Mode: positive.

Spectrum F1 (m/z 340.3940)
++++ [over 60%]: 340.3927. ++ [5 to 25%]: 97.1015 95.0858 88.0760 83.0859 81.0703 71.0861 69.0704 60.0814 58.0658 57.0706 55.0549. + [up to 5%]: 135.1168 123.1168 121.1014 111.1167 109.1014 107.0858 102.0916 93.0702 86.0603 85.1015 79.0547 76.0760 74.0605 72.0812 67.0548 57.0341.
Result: Ranked ion formulas (unconfirmed): C23H50N+ (84% of fragment height). Under C23H50N+: main product ions: 111.1167 C8H15+, 97.1015 C7H13+, 85.1015 C6H13+, 83.0859 C6H11+, 72.0812 C4H10N+, 71.0861 C5H11+, 69.0704 C5H9+, 60.0814 C3H10N+, 58.0658 C3H8N+, 57.0706 C4H9+, 55.0549 C4H7+. It comes off at 3.5 min.

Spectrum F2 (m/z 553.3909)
++++ [over 60%]: 553.3883 [C30H58NaO5S+ precursor] 313.1799 [C15H30NaO3S+]. ++ [5 to 25%]: 314.1831 311.2942 [C20H39O2+] 263.1971 109.1015 [C8H13+] 95.0858 [C7H11+] 81.0703 [C6H9+] 71.0860 [C5H11+] 69.0704 [C5H9+] 67.0547 [C5H7+] 57.0706 [C4H9+] 55.0550 [C4H7+]. + [up to 5%]: 551.5020 551.4221 315.1767 199.1331 121.1009 119.0854 107.0857 97.1013 93.0701 89.0600 85.1017 [C6H13+] 83.0859 [C6H11+] 79.0545 74.0970 59.0610.
Result: Tentative composition C30H58NaO5S+. A better scan would help confirm this. Estimated probability 0.66. It comes off at 3.7 min.
Candidates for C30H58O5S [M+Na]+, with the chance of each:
  0.24 Didodecyl 3,3'-sulphinylbispropionate, CCCCCCCCCCCCOC(=O)CC[S+]([O-])CCC(=O)OCCCCCCCCCCCC
  0.76 not listed

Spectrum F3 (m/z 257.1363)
++++ [over 60%]: 257.1352 [C11H22NaO5+ precursor]. +++ [25 to 60%]: 57.0705 [C4H9+]. ++ [5 to 25%]: 255.2319 109.1012 [C8H13+ (C3H9NaO5 lost)] 107.0854 [C8H11+ (C3H11NaO5 lost)] 102.0916 97.1014 [C7H13+ (C4H9NaO5 lost)] 95.0858 [C7H11+ (C4H11NaO5 lost)] 93.0702 [C7H9+ (C4H13NaO5 lost)] 88.0760 85.1016 [C6H13+ (C5H9NaO5 lost)] 83.0860 [C6H11+ (C5H11NaO5 lost)] 81.0703 [C6H9+ (C5H13NaO5 lost)] 72.0814 71.0861 [C5H11+ (C6H11NaO5 lost)] 69.0704 [C5H9+ (C6H13NaO5 lost)] 67.0548 [C5H7+ (C6H15NaO5 lost)] 55.0549 [C4H7+]. + [up to 5%]: 239.1508 211.1301 [C10H20NaO3+ (CH2O2 lost)] 121.1009 [C9H13+ (C2H9NaO5 lost)] 116.1069 97.0649 [C6H9O+ (C5H13NaO4 lost)] 90.0916 89.0600 [C4H9O2+ (C7H13NaO3 lost)] 79.0546 [C6H7+ (C5H15NaO5 lost)] 74.0605 58.0658.
Result: Tentative composition C11H22NaO5+. Estimated probability 0.77. It comes off at 3.5 min.

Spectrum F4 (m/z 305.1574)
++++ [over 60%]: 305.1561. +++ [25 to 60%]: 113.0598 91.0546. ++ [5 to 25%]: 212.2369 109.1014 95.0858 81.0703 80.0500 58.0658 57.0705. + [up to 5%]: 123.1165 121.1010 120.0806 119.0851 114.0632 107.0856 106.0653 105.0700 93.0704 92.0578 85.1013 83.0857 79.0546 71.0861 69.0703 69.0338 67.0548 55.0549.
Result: Small ions: 123.1165 C9H15+, 121.1010 C9H13+, 113.0598 C6H9O2+, 109.1014 C8H13+, 107.0856 C8H11+, 105.0700 C8H9+, 95.0858 C7H11+, 93.0704 C7H9+, 91.0546 C7H7+, 83.0857 C6H11+, 81.0703 C6H9+, 80.0500 C5H6N+, 79.0546 C6H7+, 71.0861 C5H11+, 69.0703 C5H9+, 69.0338 C4H5O+, 67.0548 C5H7+, 58.0658 C3H8N+, 57.0705 C4H9+, 55.0549 C4H7+. Commonly read as 91.0546 (benzyl or tropylium), though other structures fit. It comes off at 3.5 min.

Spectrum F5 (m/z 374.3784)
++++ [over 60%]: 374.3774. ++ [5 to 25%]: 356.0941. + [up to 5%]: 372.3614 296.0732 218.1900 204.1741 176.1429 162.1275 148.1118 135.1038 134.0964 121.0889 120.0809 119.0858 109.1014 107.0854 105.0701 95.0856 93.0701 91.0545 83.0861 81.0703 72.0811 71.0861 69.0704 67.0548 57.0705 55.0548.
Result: Small ions: 162.1275 C11H16N+, 148.1118 C10H14N+, 134.0964 C9H12N+, 120.0809 C8H10N+, 119.0858 C9H11+, 109.1014 C8H13+, 107.0854 C8H11+, 105.0701 C8H9+, 95.0856 C7H11+, 93.0701 C7H9+, 91.0545 C7H7+, 83.0861 C6H11+, 81.0703 C6H9+, 72.0811 C4H10N+, 71.0861 C5H11+, 69.0704 C5H9+, 67.0548 C5H7+, 57.0705 C4H9+, 55.0548 C4H7+. Commonly read as 120.0809 (phenylalanine immonium), 91.0545 (benzyl or tropylium), though other structures fit. It comes off at 3.6 min.

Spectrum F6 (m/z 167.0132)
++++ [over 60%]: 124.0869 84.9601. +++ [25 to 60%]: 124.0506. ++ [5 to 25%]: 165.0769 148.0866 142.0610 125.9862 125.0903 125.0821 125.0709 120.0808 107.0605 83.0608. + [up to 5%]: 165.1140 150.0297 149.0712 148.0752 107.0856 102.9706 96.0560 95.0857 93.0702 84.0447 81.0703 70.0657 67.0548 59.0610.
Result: Not annotated. It comes off at 3.5 min.

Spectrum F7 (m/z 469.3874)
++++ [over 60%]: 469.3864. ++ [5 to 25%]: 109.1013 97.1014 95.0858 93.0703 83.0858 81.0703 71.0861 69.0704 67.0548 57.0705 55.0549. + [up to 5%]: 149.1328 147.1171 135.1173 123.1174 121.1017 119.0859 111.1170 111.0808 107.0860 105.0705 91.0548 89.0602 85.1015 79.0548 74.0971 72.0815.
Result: Small ions: 149.1328 C11H17+, 147.1171 C11H15+, 135.1173 C10H15+, 123.1174 C9H15+, 121.1017 C9H13+, 119.0859 C9H11+, 111.1170 C8H15+, 111.0808 C7H11O+, 109.1013 C8H13+, 107.0860 C8H11+, 105.0705 C8H9+, 97.1014 C7H13+, 95.0858 C7H11+, 93.0703 C7H9+, 91.0548 C7H7+, 89.0602 C4H9O2+, 85.1015 C6H13+, 83.0858 C6H11+, 81.0703 C6H9+, 79.0548 C6H7+, 74.0971 C4H12N+, 72.0815 C4H10N+, 71.0861 C5H11+, 69.0704 C5H9+, 67.0548 C5H7+, 57.0705 C4H9+, 55.0549 C4H7+. It comes off at 3.6 min.

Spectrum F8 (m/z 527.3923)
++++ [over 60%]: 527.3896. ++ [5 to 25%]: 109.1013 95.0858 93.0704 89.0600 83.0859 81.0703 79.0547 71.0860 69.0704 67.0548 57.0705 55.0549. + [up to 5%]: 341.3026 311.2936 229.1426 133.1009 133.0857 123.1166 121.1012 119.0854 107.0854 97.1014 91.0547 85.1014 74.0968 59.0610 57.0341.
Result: Small ions: 133.1009 C10H13+, 123.1166 C9H15+, 121.1012 C9H13+, 119.0854 C9H11+, 109.1013 C8H13+, 107.0854 C8H11+, 97.1014 C7H13+, 95.0858 C7H11+, 93.0704 C7H9+, 91.0547 C7H7+, 89.0600 C4H9O2+, 85.1014 C6H13+, 83.0859 C6H11+, 81.0703 C6H9+, 79.0547 C6H7+, 74.0968 C4H12N+, 71.0860 C5H11+, 69.0704 C5H9+, 67.0548 C5H7+, 59.0610 C2H7N2+, 57.0705 C4H9+, 57.0341 C3H5O+, 55.0549 C4H7+. Commonly read as 91.0547 (benzyl or tropylium), 89.0600 (polyethylene glycol unit), though other structures fit. It comes off at 3.5 min.

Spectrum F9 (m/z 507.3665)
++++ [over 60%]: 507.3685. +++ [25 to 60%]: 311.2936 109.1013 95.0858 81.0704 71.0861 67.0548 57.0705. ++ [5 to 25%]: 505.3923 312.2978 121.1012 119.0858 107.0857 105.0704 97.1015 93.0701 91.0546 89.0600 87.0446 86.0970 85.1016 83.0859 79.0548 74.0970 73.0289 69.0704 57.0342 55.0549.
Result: Small ions: 121.1012 C9H13+, 119.0858 C9H11+, 109.1013 C8H13+, 107.0857 C8H11+, 105.0704 C8H9+, 97.1015 C7H13+, 95.0858 C7H11+, 93.0701 C7H9+, 91.0546 C7H7+, 89.0600 C4H9O2+, 87.0446 C4H7O2+, 86.0970 C5H12N+, 85.1016 C6H13+, 83.0859 C6H11+, 81.0704 C6H9+, 79.0548 C6H7+, 74.0970 C4H12N+, 73.0289 C3H5O2+, 71.0861 C5H11+, 69.0704 C5H9+, 67.0548 C5H7+, 57.0705 C4H9+, 57.0342 C3H5O+, 55.0549 C4H7+. Commonly read as 91.0546 (benzyl or tropylium), 89.0600 (polyethylene glycol unit), 86.0970 (leucine or isoleucine immonium), though other structures fit. It comes off at 3.5 min.

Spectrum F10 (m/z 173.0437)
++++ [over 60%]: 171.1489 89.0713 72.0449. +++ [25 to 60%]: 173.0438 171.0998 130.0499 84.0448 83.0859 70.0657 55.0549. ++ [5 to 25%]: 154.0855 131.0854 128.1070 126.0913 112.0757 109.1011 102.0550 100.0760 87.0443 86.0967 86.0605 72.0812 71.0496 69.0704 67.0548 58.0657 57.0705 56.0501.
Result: Tentative composition C6H6N4NaO+. This ion alone may not settle the call. Some main peaks are unassigned, so the spectrum may be mixed. It comes off at 3.7 min.

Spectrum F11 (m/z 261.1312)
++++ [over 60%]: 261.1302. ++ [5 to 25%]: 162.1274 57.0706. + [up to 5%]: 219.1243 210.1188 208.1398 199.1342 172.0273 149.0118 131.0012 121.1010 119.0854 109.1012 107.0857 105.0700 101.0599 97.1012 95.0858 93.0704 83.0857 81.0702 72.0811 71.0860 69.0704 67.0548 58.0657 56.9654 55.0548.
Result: Small ions: 121.1010 C9H13+, 119.0854 C9H11+, 109.1012 C8H13+, 107.0857 C8H11+, 105.0700 C8H9+, 97.1012 C7H13+, 95.0858 C7H11+, 93.0704 C7H9+, 83.0857 C6H11+, 81.0702 C6H9+, 72.0811 C4H10N+, 71.0860 C5H11+, 69.0704 C5H9+, 67.0548 C5H7+, 58.0657 C3H8N+, 57.0706 C4H9+, 55.0548 C4H7+. It comes off at 3.5 min.

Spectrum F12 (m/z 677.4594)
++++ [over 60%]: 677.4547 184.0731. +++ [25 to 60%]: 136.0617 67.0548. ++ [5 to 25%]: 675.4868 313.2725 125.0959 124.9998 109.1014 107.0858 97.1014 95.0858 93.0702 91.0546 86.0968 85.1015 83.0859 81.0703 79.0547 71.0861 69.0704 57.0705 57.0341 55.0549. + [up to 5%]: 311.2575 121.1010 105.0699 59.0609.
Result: Small ions: 121.1010 C9H13+, 109.1014 C8H13+, 107.0858 C8H11+, 105.0699 C8H9+, 97.1014 C7H13+, 95.0858 C7H11+, 93.0702 C7H9+, 91.0546 C7H7+, 86.0968 C5H12N+, 85.1015 C6H13+, 83.0859 C6H11+, 81.0703 C6H9+, 79.0547 C6H7+, 71.0861 C5H11+, 69.0704 C5H9+, 67.0548 C5H7+, 59.0609 C2H7N2+, 57.0705 C4H9+, 57.0341 C3H5O+, 55.0549 C4H7+. It comes off at 3.6 min.

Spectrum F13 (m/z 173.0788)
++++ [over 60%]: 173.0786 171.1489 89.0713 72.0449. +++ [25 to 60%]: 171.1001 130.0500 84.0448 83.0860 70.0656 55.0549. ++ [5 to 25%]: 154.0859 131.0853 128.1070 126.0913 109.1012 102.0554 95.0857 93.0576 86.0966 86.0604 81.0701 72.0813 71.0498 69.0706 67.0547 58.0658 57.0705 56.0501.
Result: Small ions: 130.0500 C5H8NO3+, 102.0554 C4H8NO2+, 70.0656 C4H8N+, 57.0705 C4H9+, 56.0501 C3H6N+. Commonly read as 70.0656 (proline immonium), though other structures fit. It comes off at 3.6 min.

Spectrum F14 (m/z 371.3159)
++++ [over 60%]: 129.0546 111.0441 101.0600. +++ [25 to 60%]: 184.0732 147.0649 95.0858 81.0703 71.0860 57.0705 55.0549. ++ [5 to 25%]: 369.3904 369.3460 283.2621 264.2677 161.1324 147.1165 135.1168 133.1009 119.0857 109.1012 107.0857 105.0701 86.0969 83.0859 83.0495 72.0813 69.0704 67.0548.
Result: Small ions: 161.1324 C12H17+, 147.1165 C11H15+, 135.1168 C10H15+, 133.1009 C10H13+, 119.0857 C9H11+, 111.0441 C6H7O2+, 109.1012 C8H13+, 107.0857 C8H11+, 105.0701 C8H9+, 101.0600 C5H9O2+, 95.0858 C7H11+, 86.0969 C5H12N+, 83.0859 C6H11+, 83.0495 C5H7O+, 81.0703 C6H9+, 72.0813 C4H10N+, 71.0860 C5H11+, 69.0704 C5H9+, 67.0548 C5H7+, 57.0705 C4H9+, 55.0549 C4H7+. It comes off at 3.6 min.

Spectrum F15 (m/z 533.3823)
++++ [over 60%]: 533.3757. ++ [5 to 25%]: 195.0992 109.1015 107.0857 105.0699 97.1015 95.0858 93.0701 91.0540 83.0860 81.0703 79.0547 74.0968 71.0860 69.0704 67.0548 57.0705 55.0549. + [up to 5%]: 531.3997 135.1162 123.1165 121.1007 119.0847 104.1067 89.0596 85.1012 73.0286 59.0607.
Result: Small ions: 123.1165 C9H15+, 121.1007 C9H13+, 109.1015 C8H13+, 107.0857 C8H11+, 105.0699 C8H9+, 104.1067 C5H14NO+, 97.1015 C7H13+, 95.0858 C7H11+, 93.0701 C7H9+, 91.0540 C7H7+, 89.0596 C4H9O2+, 85.1012 C6H13+, 83.0860 C6H11+, 81.0703 C6H9+, 79.0547 C6H7+, 74.0968 C4H12N+, 73.0286 C3H5O2+, 71.0860 C5H11+, 69.0704 C5H9+, 67.0548 C5H7+, 59.0607 C2H7N2+, 57.0705 C4H9+, 55.0549 C4H7+. Commonly read as 104.1067 (choline), 91.0540 (benzyl or tropylium), 89.0596 (polyethylene glycol unit), though other structures fit. It comes off at 3.5 min.

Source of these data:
Acquired on: Q Exactive Plus
Sample metadata: method: C8 reverse phase, positive mode ddMS2, Q Exactive Plus; run type: standard
Study: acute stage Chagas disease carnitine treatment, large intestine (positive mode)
